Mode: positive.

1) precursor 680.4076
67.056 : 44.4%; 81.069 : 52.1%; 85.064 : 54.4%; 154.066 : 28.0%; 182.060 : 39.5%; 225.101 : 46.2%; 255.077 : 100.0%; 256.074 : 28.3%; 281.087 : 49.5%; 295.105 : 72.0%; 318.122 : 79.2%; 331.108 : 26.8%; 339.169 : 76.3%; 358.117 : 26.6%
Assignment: Ranked ion formulas (unconfirmed): C33H63NO11P+, score 0.09. Retention 2.8 min.

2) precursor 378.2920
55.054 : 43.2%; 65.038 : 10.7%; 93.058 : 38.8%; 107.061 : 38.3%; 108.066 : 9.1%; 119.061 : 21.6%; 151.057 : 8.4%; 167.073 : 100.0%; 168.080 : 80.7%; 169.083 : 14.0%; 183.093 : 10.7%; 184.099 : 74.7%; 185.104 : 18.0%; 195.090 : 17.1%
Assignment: Ranked ion formulas (unconfirmed): C22H40N3S+, score 0.12. Small ions: 65.038 C5H5+, 55.054 C4H7+. Retention 2.5 min.

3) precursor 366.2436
53.040 : 52.6% "C4H5+"; 67.054 : 43.5% "C5H7+"; 77.039 : 90.8% "C6H5+"; 79.054 : 81.1% "C6H7+"; 81.071 : 40.2% "C6H9+"; 91.054 : 100.0% "C7H7+"; 93.068 : 29.8% "C7H9+"; 105.070 : 49.7% "C8H9+"; 117.069 : 45.6% "C9H9+"; 130.066 : 52.1% "C9H8N+"; 143.074 : 53.5%; 144.080 : 34.1% "C10H10N+"; 150.055 : 41.7% "C8H8NO2+"; 214.083 : 34.1% "C13H12NO2+"
Assignment: Best ion formula, uncertain: C24H32NO2+. This scan alone may not settle the call. Retention 2.2 min.

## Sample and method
Species: Antarctic bacteria
Instrument: Agilent QTOF
Sample: medium: YES
Study: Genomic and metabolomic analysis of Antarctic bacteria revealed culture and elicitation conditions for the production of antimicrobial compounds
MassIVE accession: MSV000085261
